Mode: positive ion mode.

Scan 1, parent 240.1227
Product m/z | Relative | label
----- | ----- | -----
240.123 | 100 | precursor
84.081 | 17 | C5H10N+
115.075 | 17 | C6H11O2+
194.943 | 14 | 
217.960 | 13 | 
86.096 | 6 | C5H12N+
89.060 | 5 | C4H9O2+
172.097 | 5 | C8H14NO3+
222.023 | 5 | 
55.055 | 4 | C4H7+
70.065 | 4 | C4H8N+
208.096 | 4 | C11H14NO3+
204.011 | 4 | 
126.055 | 4 | C6H8NO2+
Result: Tentative composition C12H18NO4+. (p = 0.54). RT 2.0 min.

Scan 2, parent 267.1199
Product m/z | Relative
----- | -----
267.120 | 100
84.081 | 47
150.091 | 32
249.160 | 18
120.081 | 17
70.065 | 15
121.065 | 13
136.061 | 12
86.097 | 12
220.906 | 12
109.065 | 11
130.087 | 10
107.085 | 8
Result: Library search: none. Formula: undetermined. By mass alone: 130.087 C6H12NO2+, 120.081 C8H10N+, 107.085 C8H11+, 86.097 C5H12N+, 84.081 C5H10N+, 70.065 C4H8N+. Often a marker: 120.081 (phenylalanine immonium), 86.097 (leucine or isoleucine immonium), 84.081 (lysine or pipecolate immonium); isomers are possible. RT 2.1 min.

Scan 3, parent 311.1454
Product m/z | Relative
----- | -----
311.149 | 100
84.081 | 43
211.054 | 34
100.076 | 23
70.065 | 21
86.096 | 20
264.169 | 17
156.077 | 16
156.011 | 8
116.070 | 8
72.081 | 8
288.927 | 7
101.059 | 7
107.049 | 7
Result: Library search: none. Formula: undetermined. By mass alone: 156.077 C6H10N3O2+, 116.070 C5H10NO2+, 86.096 C5H12N+, 84.081 C5H10N+, 72.081 C4H10N+, 70.065 C4H8N+. Often a marker: 86.096 (leucine or isoleucine immonium), 84.081 (lysine or pipecolate immonium), 70.065 (proline immonium); isomers are possible. RT 2.2 min.

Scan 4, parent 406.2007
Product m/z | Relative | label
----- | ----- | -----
132.084 | 100 | C6H14NS+
84.081 | 35 | C5H10N+
406.200 | 12 | precursor
133.087 | 3 | 
Result: Tentative composition C17H32N3O6S+. (p = 0.63). RT 2.2 min.
Chance of each structure for C17H31N3O6S [M+H]+: CSCCC(C(=O)NC(CCC(=O)O)C(=O)NC(C(=O)O)C(C)C)N(C)C (in silico) 11% | not listed 89%

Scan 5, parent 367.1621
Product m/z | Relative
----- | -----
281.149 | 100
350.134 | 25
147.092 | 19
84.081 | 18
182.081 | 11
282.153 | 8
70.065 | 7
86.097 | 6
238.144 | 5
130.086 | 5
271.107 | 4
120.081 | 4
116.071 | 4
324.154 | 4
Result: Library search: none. Ranked ion formulas (unconfirmed): C19H24N2NaO4+ (75% of fragment height); C16H23N4O6+ (90% of fragment height). By mass alone: 147.092 C9H11N2+, 86.097 C5H12N+, 84.081 C5H10N+, 70.065 C4H8N+. Often a marker: 84.081 (lysine or pipecolate immonium); isomers are possible. RT 2.2 min.

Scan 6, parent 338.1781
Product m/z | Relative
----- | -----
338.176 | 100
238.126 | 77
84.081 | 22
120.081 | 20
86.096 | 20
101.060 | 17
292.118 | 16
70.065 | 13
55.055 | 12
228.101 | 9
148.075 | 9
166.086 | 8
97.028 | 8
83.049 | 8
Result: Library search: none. Ranked ion formulas (unconfirmed): C18H28NO3S+ (82% of fragment height). If right, neutral C18H27NO3S, [M+H]+. If C18H28NO3S+: main product ions: 238.126 C13H20NOS+, 166.086 C9H12NO2+, 148.075 C9H10NO+, 120.081 C8H10N+, 101.060 C5H9O2+, 97.028 C5H5O2+, 86.096 C5H12N+, 84.081 C5H10N+, 83.049 C5H7O+, 70.065 C4H8N+, 55.055 C4H7+. RT 2.4 min.

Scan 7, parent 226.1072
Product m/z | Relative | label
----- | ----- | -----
226.108 | 100 | precursor
126.055 | 50 | C6H8NO2+
199.087 | 37 | 
101.060 | 33 | C5H9O2+
162.007 | 24 | 
84.960 | 18 | 
84.081 | 17 | C5H10N+
127.037 | 14 | 
149.097 | 14 | C10H13O+
143.997 | 12 | 
83.050 | 10 | C5H7O+
55.055 | 10 | C4H7+
191.107 | 10 | 
86.097 | 5 | C5H12N+
Result: Tentative composition C11H16NO4+. (p = 0.79). RT 2.5 min.

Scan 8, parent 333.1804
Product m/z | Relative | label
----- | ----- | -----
333.181 | 100 | precursor
173.128 | 25 | C8H17N2O2+
123.044 | 20 | C7H7O2+
233.129 | 17 | C13H17N2O2+
86.096 | 15 | C5H12N+
116.070 | 14 | C5H10NO2+
84.081 | 10 | C5H10N+
149.060 | 8 | C9H9O2+
120.081 | 8 | C8H10N+
70.065 | 7 | C4H8N+
182.092 | 7 | 
174.132 | 6 | 
191.118 | 5 | C11H15N2O+
235.169 | 5 | C15H23O2+
Result: Tentative composition C18H25N2O4+. (p = 0.54). RT 2.6 min.

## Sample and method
Source: Mus musculus
Mass spectrometer: Q Exactive
Preparation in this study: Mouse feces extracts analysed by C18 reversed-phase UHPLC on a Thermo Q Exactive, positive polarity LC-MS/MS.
This injection: material: feces; genotype: Fpr1 knockout; medium: normal chow diet
Data set: SEED - Fpr1
Tags: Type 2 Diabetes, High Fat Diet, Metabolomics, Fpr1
